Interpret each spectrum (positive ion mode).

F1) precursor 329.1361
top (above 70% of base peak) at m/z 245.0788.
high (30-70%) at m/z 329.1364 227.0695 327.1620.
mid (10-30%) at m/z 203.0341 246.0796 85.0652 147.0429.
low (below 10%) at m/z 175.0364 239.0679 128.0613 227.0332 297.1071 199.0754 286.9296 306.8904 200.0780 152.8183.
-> Ion C19H21O5+, likely [M+H]+ of C19H20O5; structure open. A better scan would help confirm this. Estimated probability 0.73. RT 5.9 min.

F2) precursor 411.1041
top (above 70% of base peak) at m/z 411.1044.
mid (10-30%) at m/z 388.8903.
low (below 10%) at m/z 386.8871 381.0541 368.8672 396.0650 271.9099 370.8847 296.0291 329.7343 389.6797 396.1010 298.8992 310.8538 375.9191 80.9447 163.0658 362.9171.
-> Tentative composition C20H20NaO8+. A better scan would help confirm this. RT 6.0 min.

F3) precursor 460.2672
top (above 70% of base peak) at m/z 415.2096 119.0845 460.2693.
high (30-70%) at m/z 135.0791 259.0946.
mid (10-30%) at m/z 416.2021 275.0115 368.8708 259.8687 240.9363 330.9276 379.0751 398.8531 434.9834 107.0819 440.9077 229.0236 369.0950.
-> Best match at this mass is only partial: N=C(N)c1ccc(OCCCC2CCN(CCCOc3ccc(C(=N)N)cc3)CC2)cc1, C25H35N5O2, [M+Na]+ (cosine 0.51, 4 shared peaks). No formula scored well. Low-mass fragments fit 119.0845 C9H11+. RT 6.1 min.

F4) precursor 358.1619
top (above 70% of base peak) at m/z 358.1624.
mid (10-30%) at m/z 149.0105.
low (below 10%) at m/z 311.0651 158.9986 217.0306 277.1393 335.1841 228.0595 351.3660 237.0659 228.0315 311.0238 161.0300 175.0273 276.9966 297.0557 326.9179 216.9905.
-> Tentative composition C20H24NO5+. A better scan would help confirm this. RT 6.4 min.

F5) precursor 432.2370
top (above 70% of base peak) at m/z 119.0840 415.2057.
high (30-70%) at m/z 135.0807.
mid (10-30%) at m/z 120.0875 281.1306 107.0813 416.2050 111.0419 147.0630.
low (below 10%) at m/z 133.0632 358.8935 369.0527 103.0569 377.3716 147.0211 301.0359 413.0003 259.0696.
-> Main product ions: 416.2050 C23H30NO6+, 415.2057 C24H31O6+, 135.0807 C9H11O+, 119.0840 C9H11+. Tentative composition C24H34NO6+. Estimated probability 0.84. RT 6.1 min.

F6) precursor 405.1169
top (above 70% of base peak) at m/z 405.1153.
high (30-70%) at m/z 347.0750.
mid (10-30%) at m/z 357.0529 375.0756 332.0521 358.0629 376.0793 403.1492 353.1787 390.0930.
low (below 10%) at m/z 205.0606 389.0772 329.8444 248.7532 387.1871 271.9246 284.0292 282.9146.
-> Tentative composition C20H21O9+. RT 6.0 min.

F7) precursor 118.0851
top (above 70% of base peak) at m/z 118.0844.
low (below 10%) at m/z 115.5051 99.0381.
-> Tentative composition C5H12NO2+. A better scan would help confirm this. RT 6.5 min.

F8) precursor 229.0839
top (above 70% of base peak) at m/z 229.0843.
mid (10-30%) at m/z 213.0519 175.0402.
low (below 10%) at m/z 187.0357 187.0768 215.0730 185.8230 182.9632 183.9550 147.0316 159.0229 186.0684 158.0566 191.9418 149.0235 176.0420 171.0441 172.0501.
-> Composition C14H13O3+; not identified further. A better scan would help confirm this. RT 5.9 min.

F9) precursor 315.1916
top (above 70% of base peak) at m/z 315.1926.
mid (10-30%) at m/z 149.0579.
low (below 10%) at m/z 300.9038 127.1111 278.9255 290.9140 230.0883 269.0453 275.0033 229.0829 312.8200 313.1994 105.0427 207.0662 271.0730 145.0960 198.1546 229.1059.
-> Composition C18H28NaO3+; not identified further. This ion alone may not settle the call. RT 6.5 min.

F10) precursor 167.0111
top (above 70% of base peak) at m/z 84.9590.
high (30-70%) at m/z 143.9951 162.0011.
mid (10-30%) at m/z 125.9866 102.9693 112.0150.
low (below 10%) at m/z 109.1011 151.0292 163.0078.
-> Likely inorganic or metal-containing ion. Estimated probability 0.80. RT 6.0 min.

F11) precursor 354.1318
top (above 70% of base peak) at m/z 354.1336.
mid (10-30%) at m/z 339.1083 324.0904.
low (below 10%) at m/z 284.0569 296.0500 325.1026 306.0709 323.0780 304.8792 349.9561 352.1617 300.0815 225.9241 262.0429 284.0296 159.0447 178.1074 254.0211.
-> Composition C20H20NO5+; not identified further. A better scan would help confirm this. RT 6.6 min.

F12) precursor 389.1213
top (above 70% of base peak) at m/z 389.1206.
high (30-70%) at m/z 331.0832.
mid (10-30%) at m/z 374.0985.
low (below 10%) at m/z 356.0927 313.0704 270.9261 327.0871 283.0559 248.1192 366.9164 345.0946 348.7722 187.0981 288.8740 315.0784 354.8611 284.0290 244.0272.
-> Composition C20H21O8+; not identified further. A better scan would help confirm this. RT 5.9 min.

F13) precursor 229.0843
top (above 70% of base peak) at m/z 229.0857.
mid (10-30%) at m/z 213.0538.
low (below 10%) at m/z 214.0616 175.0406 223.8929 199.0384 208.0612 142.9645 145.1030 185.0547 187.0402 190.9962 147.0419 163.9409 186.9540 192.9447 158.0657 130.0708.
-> Composition C14H13O3+; not identified further. A better scan would help confirm this. RT 6.4 min.

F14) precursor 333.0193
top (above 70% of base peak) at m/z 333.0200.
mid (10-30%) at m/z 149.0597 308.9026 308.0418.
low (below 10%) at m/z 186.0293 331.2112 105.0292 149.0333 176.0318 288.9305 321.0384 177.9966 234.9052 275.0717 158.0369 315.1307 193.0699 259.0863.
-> Tentative composition C14H9ClF2N2NaO2+. A better scan would help confirm this. RT 6.2 min.

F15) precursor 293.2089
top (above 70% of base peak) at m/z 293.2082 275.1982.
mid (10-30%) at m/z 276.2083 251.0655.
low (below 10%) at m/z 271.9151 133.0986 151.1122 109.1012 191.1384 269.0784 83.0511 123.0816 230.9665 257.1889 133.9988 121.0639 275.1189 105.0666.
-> Composition C18H29O3+; not identified further. A better scan would help confirm this. Estimated probability 0.95. RT 6.5 min.

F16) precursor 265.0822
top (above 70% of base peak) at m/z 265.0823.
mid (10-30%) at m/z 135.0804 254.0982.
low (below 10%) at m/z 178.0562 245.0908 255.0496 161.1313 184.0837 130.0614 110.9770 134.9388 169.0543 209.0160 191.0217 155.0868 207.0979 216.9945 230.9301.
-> Composition C15H14NaO3+; not identified further. This ion alone may not settle the call. RT 6.1 min.

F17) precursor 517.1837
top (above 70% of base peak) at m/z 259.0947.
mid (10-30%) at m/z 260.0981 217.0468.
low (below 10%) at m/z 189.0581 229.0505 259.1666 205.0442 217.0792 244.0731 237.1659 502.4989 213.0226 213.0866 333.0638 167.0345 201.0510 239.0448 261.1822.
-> Fragments: 259.0947 C15H15O4+, 217.0468 C12H9O4+. Tentative composition C30H29O8+. Estimated probability 0.61. RT 6.1 min.

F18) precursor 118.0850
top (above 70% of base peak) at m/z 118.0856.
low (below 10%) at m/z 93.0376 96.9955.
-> Composition C5H12NO2+; not identified further. A better scan would help confirm this. RT 6.3 min.

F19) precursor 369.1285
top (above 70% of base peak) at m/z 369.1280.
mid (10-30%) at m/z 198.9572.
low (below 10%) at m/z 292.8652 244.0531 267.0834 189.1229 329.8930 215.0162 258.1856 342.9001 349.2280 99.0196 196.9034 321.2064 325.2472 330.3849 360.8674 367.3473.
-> Tentative composition C19H22NaO6+. A better scan would help confirm this. RT 5.9 min.

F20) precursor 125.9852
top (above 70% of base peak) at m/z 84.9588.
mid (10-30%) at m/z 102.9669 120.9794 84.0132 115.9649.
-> Probably not a sample metabolite as such: calcium adduct ion, CaC3H4NO2+. Estimated probability 0.89. RT 6.2 min.

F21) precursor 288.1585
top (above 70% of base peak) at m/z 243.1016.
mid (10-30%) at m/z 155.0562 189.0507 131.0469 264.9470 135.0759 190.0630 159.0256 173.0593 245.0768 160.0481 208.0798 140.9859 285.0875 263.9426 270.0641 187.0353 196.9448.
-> Peaks explained: 243.1016 C15H15O3+, 131.0469 C9H7O+. Tentative composition C17H22NO3+. RT 6.1 min.

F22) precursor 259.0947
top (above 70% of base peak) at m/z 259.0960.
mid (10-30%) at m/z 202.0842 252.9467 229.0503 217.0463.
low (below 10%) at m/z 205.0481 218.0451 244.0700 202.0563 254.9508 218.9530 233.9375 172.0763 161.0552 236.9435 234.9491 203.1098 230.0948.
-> Composition C15H15O4+; not identified further. A better scan would help confirm this. RT 6.3 min.

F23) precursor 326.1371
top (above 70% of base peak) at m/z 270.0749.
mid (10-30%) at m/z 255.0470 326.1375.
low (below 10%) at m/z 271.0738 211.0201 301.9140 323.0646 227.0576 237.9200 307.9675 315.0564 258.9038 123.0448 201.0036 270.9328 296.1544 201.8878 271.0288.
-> Ion C19H20NO4+, likely [M+H]+ of C19H19NO4; structure open. A better scan would help confirm this. Estimated probability 0.71. RT 6.2 min.
Structure candidates for C19H19NO4 [M+H]+, most likely first: Buxifoliadine C, COc1cc2[nH]c3c(O)cccc3c(=O)c2c(O)c1CC=C(C)C (10%); Junosine, CC(C)=CCc1c(O)cc2c(c1O)c(=O)c1cccc(O)c1n2C (3%); Glycocitrine-I, CC(C)=CCc1c(O)cc(O)c2c(=O)c3cccc(O)c3n(C)c12 (3%); other (84%)

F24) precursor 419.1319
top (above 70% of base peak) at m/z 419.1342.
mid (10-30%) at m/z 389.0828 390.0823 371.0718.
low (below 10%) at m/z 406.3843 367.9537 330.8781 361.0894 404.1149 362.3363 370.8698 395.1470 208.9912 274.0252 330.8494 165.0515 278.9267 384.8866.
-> Composition C21H23O9+; not identified further. A better scan would help confirm this. RT 6.3 min.

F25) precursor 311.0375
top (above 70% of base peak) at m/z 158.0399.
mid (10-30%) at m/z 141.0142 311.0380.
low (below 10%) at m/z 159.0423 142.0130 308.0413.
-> Tentatively Diflubenzuron, O=C(NC(=O)c1c(F)cccc1F)Nc1ccc(Cl)cc1 (C14H9ClF2N2O2, [M+H]+). A better scan would help confirm this. Estimated probability 0.55. RT 6.2 min.
Structure candidates for C14H9ClF2N2O2 [M+H]+, most likely first: Diflubenzuron, O=C(NC(=O)c1c(F)cccc1F)Nc1ccc(Cl)cc1 (55%); N-[(4-chlorophenyl)carbamoyl]-2,4-difluorobenzamide, O=C(NC(=O)c1ccc(F)cc1F)Nc1ccc(Cl)cc1 (4%); other (41%)

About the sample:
Sample origin: Citrus sinensis
Instrument: maXis 4G
Preparation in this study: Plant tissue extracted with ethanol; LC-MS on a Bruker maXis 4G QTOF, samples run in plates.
Material: Roots
Genotype: rootstock: Cleopatra Mandarin
Hlb disease rating: 3
Strain: Temple
Data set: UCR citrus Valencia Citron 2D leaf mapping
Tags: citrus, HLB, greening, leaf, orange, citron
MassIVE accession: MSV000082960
